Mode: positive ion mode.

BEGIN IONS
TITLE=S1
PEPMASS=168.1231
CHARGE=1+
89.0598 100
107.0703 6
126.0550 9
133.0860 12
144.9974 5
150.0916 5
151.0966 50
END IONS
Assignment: Likely Triethylene glycol, OCCOCCOCCO (C6H14O4, [M+NH4]+). RT = 64 s.
Ranked candidates for C6H14O4 [M+NH4]+: Triethylene glycol, OCCOCCOCCO, p=0.81 | not listed, p=0.19
Peak assignments: m/z 89.0598 C4H9O2+ (loss of C2H9NO2) | m/z 107.0703 C4H11O3+ (loss of C2H7NO) | m/z 133.0860 C6H13O3+ (loss of H2O + NH3) | m/z 151.0966 C6H15O4+ (loss of NH3)

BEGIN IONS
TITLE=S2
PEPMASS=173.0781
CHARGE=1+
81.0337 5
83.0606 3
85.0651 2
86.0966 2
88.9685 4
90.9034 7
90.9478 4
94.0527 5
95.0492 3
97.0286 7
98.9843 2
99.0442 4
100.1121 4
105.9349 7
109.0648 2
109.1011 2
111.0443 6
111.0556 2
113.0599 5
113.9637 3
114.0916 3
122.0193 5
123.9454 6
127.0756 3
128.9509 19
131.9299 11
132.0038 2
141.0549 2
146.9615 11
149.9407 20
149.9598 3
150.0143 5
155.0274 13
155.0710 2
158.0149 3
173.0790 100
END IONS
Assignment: By mass alone: 111.0556 C5H7N2O+, 99.0442 C5H7O2+, 97.0286 C5H5O2+, 83.0606 C4H7N2+. No confident formula. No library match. RT = 65 s

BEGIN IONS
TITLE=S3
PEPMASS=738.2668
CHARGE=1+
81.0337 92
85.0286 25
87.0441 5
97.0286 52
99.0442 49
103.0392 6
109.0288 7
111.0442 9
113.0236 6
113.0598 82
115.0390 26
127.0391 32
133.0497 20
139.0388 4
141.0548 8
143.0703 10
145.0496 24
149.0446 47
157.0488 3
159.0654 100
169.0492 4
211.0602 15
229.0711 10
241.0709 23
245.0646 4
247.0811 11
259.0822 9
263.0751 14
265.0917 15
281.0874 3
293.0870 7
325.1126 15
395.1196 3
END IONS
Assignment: Ion C27H48NO22+, likely [M+NH4]+ of C27H44O22; structure open. RT = 66 s.
Peak assignments: m/z 81.0337 C5H5O+ | m/z 85.0286 C4H5O2+ | m/z 87.0441 C4H7O2+ | m/z 97.0286 C5H5O2+ | m/z 99.0442 C5H7O2+ | m/z 103.0392 C4H7O3+ | m/z 109.0288 C6H5O2+ | m/z 111.0442 C6H7O2+ | m/z 113.0236 C5H5O3+ | m/z 113.0598 C6H9O2+ | m/z 115.0390 C5H7O3+ | m/z 127.0391 C6H7O3+ | m/z 133.0497 C5H9O4+ | m/z 141.0548 C7H9O3+ | m/z 143.0703 C7H11O3+ | m/z 145.0496 C6H9O4+ | m/z 149.0446 C5H9O5+ | m/z 159.0654 C7H11O4+ | m/z 211.0602 C10H11O5+ | m/z 229.0711 C10H13O6+ | m/z 241.0709 C11H13O6+ | m/z 247.0811 C10H15O7+ | m/z 259.0822 C11H15O7+ | m/z 265.0917 C10H17O8+ | m/z 293.0870 C11H17O9+ | m/z 325.1126 C12H21O10+

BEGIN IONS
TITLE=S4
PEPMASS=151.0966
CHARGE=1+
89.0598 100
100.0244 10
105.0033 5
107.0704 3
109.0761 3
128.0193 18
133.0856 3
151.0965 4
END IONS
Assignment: Likely Triethylene glycol, OCCOCCOCCO (C6H14O4, [M+H]+). RT = 67 s.
Ranked candidates for C6H14O4 [M+H]+: Triethylene glycol, OCCOCCOCCO, p=0.80 | not listed, p=0.20
Peak assignments: m/z 89.0598 C4H9O2+ (loss of C2H6O2) | m/z 151.0965 precursor

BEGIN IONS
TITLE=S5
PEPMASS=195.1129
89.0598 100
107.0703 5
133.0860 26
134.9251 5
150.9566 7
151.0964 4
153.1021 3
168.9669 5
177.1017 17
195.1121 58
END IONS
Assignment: Ion C10H15N2O2+, likely [M+H]+ of C10H14N2O2; structure open. RT = 71 s.
Ranked candidates for C10H14N2O2 [M+H]+: O=C1C2CCCN2C(=O)C2CCCN12, p=0.11 | Laccarin, CC(O)=C1C(O)=NC2C1=NCCC2C, p=0.04 | not listed, p=0.85
Peak assignments: m/z 177.1017 C10H13N2O+ (loss of H2O) | m/z 195.1121 precursor

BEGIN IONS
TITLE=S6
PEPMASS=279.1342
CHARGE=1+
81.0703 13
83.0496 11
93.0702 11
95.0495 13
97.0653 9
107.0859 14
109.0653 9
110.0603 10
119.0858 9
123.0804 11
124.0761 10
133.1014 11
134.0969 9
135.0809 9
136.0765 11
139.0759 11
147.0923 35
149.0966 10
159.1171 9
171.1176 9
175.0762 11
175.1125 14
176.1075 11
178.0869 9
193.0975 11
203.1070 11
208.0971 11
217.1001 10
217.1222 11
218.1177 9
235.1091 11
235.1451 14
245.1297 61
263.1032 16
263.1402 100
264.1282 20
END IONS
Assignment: Ion C14H19N2O4+, likely [M+H]+ of C14H18N2O4; structure open. A better scan would help confirm this. RT = 74 s.
Peak assignments: m/z 81.0703 C6H9+ | m/z 83.0496 C5H7O+ | m/z 93.0702 C7H9+ | m/z 95.0495 C6H7O+ | m/z 97.0653 C6H9O+ | m/z 107.0859 C8H11+ | m/z 109.0653 C7H9O+ | m/z 110.0603 C6H8NO+ | m/z 119.0858 C9H11+ | m/z 123.0804 C8H11O+ | m/z 124.0761 C7H10NO+ | m/z 133.1014 C10H13+ | m/z 134.0969 C9H12N+ | m/z 135.0809 C9H11O+ | m/z 136.0765 C8H10NO+ | m/z 139.0759 C8H11O2+ | m/z 147.0923 C9H11N2+ | m/z 159.1171 C12H15+ | m/z 171.1176 C13H15+ | m/z 175.0762 C11H11O2+ | m/z 175.1125 C12H15O+ | m/z 176.1075 C11H14NO+ | m/z 178.0869 C10H12NO2+ | m/z 193.0975 C10H13N2O2+ (loss of C4H6O2) | m/z 203.1070 C13H15O2+ (loss of CH4N2O2) | m/z 208.0971 C11H14NO3+ (loss of C3H5NO) | m/z 218.1177 C13H16NO2+ (loss of CH3NO2) | m/z 235.1451 C13H19N2O2+ (loss of CO2) | m/z 263.1032 C13H15N2O4+ (loss of CH4)

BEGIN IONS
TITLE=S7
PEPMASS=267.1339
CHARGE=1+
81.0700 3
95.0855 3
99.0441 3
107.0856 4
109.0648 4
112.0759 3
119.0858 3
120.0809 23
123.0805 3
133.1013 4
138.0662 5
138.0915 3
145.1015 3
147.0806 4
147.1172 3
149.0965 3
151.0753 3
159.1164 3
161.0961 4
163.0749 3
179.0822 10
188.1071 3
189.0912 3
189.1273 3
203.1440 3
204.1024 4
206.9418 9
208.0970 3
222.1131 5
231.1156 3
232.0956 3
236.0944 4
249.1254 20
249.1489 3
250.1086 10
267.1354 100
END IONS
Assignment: Best ion formula, uncertain: C13H19N2O4+. RT = 79 s.
Peak assignments: m/z 81.0700 C6H9+ | m/z 95.0855 C7H11+ | m/z 99.0441 C5H7O2+ | m/z 107.0856 C8H11+ | m/z 109.0648 C7H9O+ | m/z 112.0759 C6H10NO+ | m/z 119.0858 C9H11+ | m/z 120.0809 C8H10N+ | m/z 123.0805 C8H11O+ | m/z 133.1013 C10H13+ | m/z 138.0915 C8H12NO+ | m/z 145.1015 C11H13+ | m/z 147.0806 C10H11O+ | m/z 147.1172 C11H15+ | m/z 149.0965 C10H13O+ | m/z 151.0753 C9H11O2+ | m/z 159.1164 C12H15+ | m/z 161.0961 C11H13O+ | m/z 163.0749 C10H11O2+ | m/z 179.0822 C9H11N2O2+ (loss of C4H8O2) | m/z 188.1071 C12H14NO+ (loss of CH5NO3) | m/z 189.0912 C12H13O2+ (loss of CH6N2O2) | m/z 204.1024 C12H14NO2+ (loss of CH5NO2) | m/z 208.0970 C11H14NO3+ (loss of C2H5NO) | m/z 222.1131 C12H16NO3+ (loss of CH3NO) | m/z 250.1086 C13H16NO4+ (loss of NH3) | m/z 267.1354 precursor

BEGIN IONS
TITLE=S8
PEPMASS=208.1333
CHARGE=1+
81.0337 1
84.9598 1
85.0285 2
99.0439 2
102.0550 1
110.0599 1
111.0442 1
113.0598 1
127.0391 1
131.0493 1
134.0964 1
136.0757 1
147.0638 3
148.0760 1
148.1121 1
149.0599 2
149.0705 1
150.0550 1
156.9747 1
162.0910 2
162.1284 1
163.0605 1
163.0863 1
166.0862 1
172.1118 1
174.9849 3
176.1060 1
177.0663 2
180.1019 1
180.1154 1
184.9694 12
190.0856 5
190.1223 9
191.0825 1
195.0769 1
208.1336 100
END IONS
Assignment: Composition C12H18NO2+; not identified further. RT = 84 s

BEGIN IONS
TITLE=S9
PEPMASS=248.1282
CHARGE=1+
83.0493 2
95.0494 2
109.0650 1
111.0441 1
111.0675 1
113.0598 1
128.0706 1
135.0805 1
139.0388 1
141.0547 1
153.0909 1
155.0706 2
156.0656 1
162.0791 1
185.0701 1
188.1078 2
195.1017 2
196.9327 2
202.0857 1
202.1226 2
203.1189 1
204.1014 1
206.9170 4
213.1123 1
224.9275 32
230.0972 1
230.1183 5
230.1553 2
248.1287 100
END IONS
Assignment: Best ion formula, uncertain: C14H18NO3+. RT = 85 s

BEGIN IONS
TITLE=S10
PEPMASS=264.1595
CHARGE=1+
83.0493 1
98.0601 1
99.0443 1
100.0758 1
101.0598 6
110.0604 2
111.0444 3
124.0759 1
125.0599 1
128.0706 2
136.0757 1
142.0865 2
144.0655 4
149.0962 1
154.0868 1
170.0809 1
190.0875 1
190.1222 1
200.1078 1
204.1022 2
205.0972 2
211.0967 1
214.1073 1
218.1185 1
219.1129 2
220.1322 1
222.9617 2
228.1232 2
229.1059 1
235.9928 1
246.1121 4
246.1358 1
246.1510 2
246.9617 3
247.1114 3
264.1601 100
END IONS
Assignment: Ion C15H22NO3+, likely [M+H]+ of C15H21NO3; structure open. RT = 85 s.
Peak assignments: m/z 83.0493 C5H7O+ | m/z 98.0601 C5H8NO+ | m/z 99.0443 C5H7O2+ | m/z 100.0758 C5H10NO+ | m/z 101.0598 C5H9O2+ | m/z 110.0604 C6H8NO+ | m/z 111.0444 C6H7O2+ | m/z 124.0759 C7H10NO+ | m/z 125.0599 C7H9O2+ | m/z 128.0706 C6H10NO2+ | m/z 136.0757 C8H10NO+ | m/z 142.0865 C7H12NO2+ | m/z 144.0655 C6H10NO3+ | m/z 149.0962 C10H13O+ | m/z 154.0868 C8H12NO2+ | m/z 170.0809 C8H12NO3+ (loss of C7H10) | m/z 190.1222 C12H16NO+ (loss of C3H6O2) | m/z 200.1078 C13H14NO+ (loss of C2H8O2) | m/z 204.1022 C12H14NO2+ (loss of C3H8O) | m/z 218.1185 C13H16NO2+ (loss of C2H6O) | m/z 264.1601 precursor

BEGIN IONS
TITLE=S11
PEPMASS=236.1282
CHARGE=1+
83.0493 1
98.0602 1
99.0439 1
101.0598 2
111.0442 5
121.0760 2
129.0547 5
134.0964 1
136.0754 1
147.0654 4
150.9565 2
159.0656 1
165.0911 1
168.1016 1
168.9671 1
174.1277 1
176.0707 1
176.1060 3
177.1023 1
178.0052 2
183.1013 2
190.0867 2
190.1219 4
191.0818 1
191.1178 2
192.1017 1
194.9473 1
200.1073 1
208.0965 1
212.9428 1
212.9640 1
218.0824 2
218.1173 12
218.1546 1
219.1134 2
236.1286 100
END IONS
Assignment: Composition C13H18NO3+; not identified further. A better scan would help confirm this. RT = 85 s.
Peak assignments: m/z 83.0493 C5H7O+ | m/z 98.0602 C5H8NO+ | m/z 99.0439 C5H7O2+ | m/z 101.0598 C5H9O2+ | m/z 111.0442 C6H7O2+ | m/z 129.0547 C6H9O3+ | m/z 134.0964 C9H12N+ | m/z 136.0754 C8H10NO+ | m/z 165.0911 C10H13O2+ (loss of C3H5NO) | m/z 168.1016 C9H14NO2+ (loss of C4H4O) | m/z 174.1277 C12H16N+ (loss of CH2O3) | m/z 176.0707 C10H10NO2+ (loss of C3H8O) | m/z 183.1013 C10H15O3+ (loss of C3H3N) | m/z 190.0867 C11H12NO2+ (loss of C2H6O) | m/z 190.1219 C12H16NO+ (loss of CH2O2) | m/z 192.1017 C11H14NO2+ (loss of C2H4O) | m/z 200.1073 C13H14NO+ (loss of 2 H2O) | m/z 208.0965 C11H14NO3+ (loss of C2H4) | m/z 218.1173 C13H16NO2+ (loss of H2O) | m/z 236.1286 precursor

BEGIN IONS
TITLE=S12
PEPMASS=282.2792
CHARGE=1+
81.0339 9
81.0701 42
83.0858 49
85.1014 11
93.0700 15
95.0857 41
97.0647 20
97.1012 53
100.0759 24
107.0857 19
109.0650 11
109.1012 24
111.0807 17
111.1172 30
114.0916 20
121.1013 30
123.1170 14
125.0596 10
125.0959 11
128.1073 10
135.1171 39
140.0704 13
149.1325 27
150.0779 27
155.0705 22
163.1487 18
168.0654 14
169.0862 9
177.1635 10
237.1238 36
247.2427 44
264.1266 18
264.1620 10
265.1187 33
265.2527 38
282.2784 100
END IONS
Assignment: A weak lead: FA 18:1 amide, C18H35NO, [M+H]+. RT = 88 s.
Peak assignments: m/z 81.0339 C5H5O+ | m/z 81.0701 C6H9+ | m/z 83.0858 C6H11+ | m/z 85.1014 C6H13+ | m/z 93.0700 C7H9+ | m/z 95.0857 C7H11+ | m/z 97.0647 C6H9O+ | m/z 97.1012 C7H13+ | m/z 100.0759 C5H10NO+ | m/z 107.0857 C8H11+ | m/z 109.0650 C7H9O+ | m/z 109.1012 C8H13+ | m/z 111.0807 C7H11O+ | m/z 111.1172 C8H15+ | m/z 114.0916 C6H12NO+ | m/z 123.1170 C9H15+ | m/z 125.0959 C8H13O+ | m/z 128.1073 C7H14NO+ | m/z 135.1171 C10H15+ | m/z 149.1325 C11H17+ | m/z 247.2427 C18H31+ (loss of H2O + NH3) | m/z 265.2527 C18H33O+ (loss of NH3) | m/z 282.2784 precursor

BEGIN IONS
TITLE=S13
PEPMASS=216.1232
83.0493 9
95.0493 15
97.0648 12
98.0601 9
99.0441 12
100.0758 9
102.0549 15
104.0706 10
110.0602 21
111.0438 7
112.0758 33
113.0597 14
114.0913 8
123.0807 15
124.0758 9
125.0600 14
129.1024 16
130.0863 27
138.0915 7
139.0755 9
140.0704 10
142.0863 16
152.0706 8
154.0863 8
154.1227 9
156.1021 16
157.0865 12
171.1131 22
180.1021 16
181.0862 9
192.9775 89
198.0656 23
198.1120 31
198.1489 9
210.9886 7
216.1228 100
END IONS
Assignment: Ion C10H18NO4+, likely [M+H]+ of C10H17NO4; structure open. RT = 88 s.
Peak assignments: m/z 83.0493 C5H7O+ | m/z 95.0493 C6H7O+ | m/z 97.0648 C6H9O+ | m/z 98.0601 C5H8NO+ | m/z 99.0441 C5H7O2+ | m/z 100.0758 C5H10NO+ | m/z 102.0549 C4H8NO2+ | m/z 104.0706 C4H10NO2+ | m/z 110.0602 C6H8NO+ | m/z 111.0438 C6H7O2+ | m/z 112.0758 C6H10NO+ | m/z 113.0597 C6H9O2+ | m/z 114.0913 C6H12NO+ | m/z 123.0807 C8H11O+ (loss of C2H7NO3) | m/z 124.0758 C7H10NO+ (loss of C3H8O3) | m/z 125.0600 C7H9O2+ (loss of C3H9NO2) | m/z 130.0863 C6H12NO2+ (loss of C4H6O2) | m/z 138.0915 C8H12NO+ (loss of C2H6O3) | m/z 139.0755 C8H11O2+ (loss of C2H7NO2) | m/z 140.0704 C7H10NO2+ (loss of C3H8O2) | m/z 142.0863 C7H12NO2+ (loss of C3H6O2) | m/z 152.0706 C8H10NO2+ (loss of C2H8O2) | m/z 154.0863 C8H12NO2+ (loss of C2H6O2) | m/z 154.1227 C9H16NO+ (loss of CH2O3) | m/z 156.1021 C8H14NO2+ (loss of C2H4O2) | m/z 157.0865 C8H13O3+ (loss of C2H5NO) | m/z 180.1021 C10H14NO2+ (loss of 2 H2O) | m/z 181.0862 C10H13O3+ (loss of H2O + NH3) | m/z 198.1120 C10H16NO3+ (loss of H2O) | m/z 216.1228 precursor

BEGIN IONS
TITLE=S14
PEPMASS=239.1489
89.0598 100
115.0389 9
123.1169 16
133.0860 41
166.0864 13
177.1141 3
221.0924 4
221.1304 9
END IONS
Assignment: Likely pentaethylene glycol, OCCOCCOCCOCCOCCO (C10H22O6, [M+H]+). RT = 90 s.
Ranked candidates for C10H22O6 [M+H]+: pentaethylene glycol, OCCOCCOCCOCCOCCO, p=0.82 | not listed, p=0.18
Peak assignments: m/z 89.0598 C4H9O2+ | m/z 115.0389 C5H7O3+ | m/z 123.1169 C9H15+ | m/z 133.0860 C6H13O3+

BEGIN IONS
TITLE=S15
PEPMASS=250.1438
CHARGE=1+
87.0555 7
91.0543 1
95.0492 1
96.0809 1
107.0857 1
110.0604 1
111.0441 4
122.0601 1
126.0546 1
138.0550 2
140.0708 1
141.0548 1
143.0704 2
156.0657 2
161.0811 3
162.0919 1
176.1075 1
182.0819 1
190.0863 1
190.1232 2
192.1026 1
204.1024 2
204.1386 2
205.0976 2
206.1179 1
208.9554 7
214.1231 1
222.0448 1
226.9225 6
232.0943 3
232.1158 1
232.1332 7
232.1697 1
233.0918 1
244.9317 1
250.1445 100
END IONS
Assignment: Best ion formula, uncertain: C14H20NO3+. RT = 91 s.
Peak assignments: m/z 91.0543 C7H7+ | m/z 95.0492 C6H7O+ | m/z 96.0809 C6H10N+ | m/z 107.0857 C8H11+ | m/z 110.0604 C6H8NO+ | m/z 111.0441 C6H7O2+ | m/z 122.0601 C7H8NO+ | m/z 126.0546 C6H8NO2+ | m/z 138.0550 C7H8NO2+ | m/z 140.0708 C7H10NO2+ | m/z 141.0548 C7H9O3+ | m/z 143.0704 C7H11O3+ | m/z 156.0657 C7H10NO3+ (loss of C7H10) | m/z 162.0919 C10H12NO+ (loss of C4H8O2) | m/z 176.1075 C11H14NO+ (loss of C3H6O2) | m/z 182.0819 C9H12NO3+ (loss of C5H8) | m/z 190.0863 C11H12NO2+ (loss of C3H8O) | m/z 190.1232 C12H16NO+ (loss of C2H4O2) | m/z 192.1026 C11H14NO2+ (loss of C3H6O) | m/z 204.1024 C12H14NO2+ (loss of C2H6O) | m/z 204.1386 C13H18NO+ (loss of CH2O2) | m/z 206.1179 C12H16NO2+ (loss of C2H4O) | m/z 214.1231 C14H16NO+ (loss of 2 H2O) | m/z 232.1332 C14H18NO2+ (loss of H2O) | m/z 250.1445 precursor

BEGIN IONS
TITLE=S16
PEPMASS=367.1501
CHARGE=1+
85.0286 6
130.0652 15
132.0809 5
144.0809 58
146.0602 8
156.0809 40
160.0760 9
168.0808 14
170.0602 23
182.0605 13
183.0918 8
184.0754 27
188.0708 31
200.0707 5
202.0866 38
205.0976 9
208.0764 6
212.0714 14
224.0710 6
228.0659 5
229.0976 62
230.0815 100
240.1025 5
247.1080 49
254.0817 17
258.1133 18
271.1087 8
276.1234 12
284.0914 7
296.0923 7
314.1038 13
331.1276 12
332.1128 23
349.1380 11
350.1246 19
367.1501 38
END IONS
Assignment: [M+H]+ of C17H22N2O7; probably 1-beta-D-Glucopyranosyl-L-tryptophan, NC(Cc1cn(C2OC(CO)C(O)C(O)C2O)c2ccccc12)C(=O)O or a near isomer. RT = 92 s.
Ranked candidates for C17H22N2O7 [M+H]+: Tryptophan 2-C-mannoside, NC(Cc1c(C2OC(CO)C(O)C(O)C2O)[nH]c2ccccc12)C(=O)O, p=0.30 | O=C(O)C1Cc2c([nH]c3ccccc23)C(C(O)C(O)C(O)C(O)CO)N1, p=0.12 | 1-beta-D-Glucopyranosyl-L-tryptophan, NC(Cc1cn(C2OC(CO)C(O)C(O)C2O)c2ccccc12)C(=O)O, p=0.10 | not listed, p=0.48
Peak assignments: m/z 85.0286 C4H5O2+ | m/z 130.0652 C9H8N+ | m/z 132.0809 C9H10N+ | m/z 144.0809 C10H10N+ | m/z 146.0602 C9H8NO+ | m/z 156.0809 C11H10N+ | m/z 160.0760 C10H10NO+ | m/z 168.0808 C12H10N+ | m/z 170.0602 C11H8NO+ | m/z 182.0605 C12H8NO+ | m/z 183.0918 C12H11N2+ | m/z 184.0754 C12H10NO+ | m/z 188.0708 C11H10NO2+ | m/z 200.0707 C12H10NO2+ | m/z 202.0866 C12H12NO2+ | m/z 205.0976 C11H13N2O2+ | m/z 208.0764 C14H10NO+ | m/z 224.0710 C14H10NO2+ | m/z 229.0976 C13H13N2O2+ | m/z 230.0815 C13H12NO3+ | m/z 240.1025 C15H14NO2+ | m/z 247.1080 C13H15N2O3+ | m/z 254.0817 C15H12NO3+ | m/z 258.1133 C15H16NO3+ | m/z 271.1087 C15H15N2O3+ (loss of C2H8O4) | m/z 276.1234 C15H18NO4+ (loss of C2H5NO3) | m/z 284.0914 C16H14NO4+ (loss of CH9NO3) | m/z 296.0923 C17H14NO4+ (loss of H9NO3) | m/z 332.1128 C17H18NO6+ (loss of H2O + NH3) | m/z 350.1246 C17H20NO7+ (loss of NH3) | m/z 367.1501 precursor

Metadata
Source given for the study: environmental samples
MS platform: Q Exactive
Study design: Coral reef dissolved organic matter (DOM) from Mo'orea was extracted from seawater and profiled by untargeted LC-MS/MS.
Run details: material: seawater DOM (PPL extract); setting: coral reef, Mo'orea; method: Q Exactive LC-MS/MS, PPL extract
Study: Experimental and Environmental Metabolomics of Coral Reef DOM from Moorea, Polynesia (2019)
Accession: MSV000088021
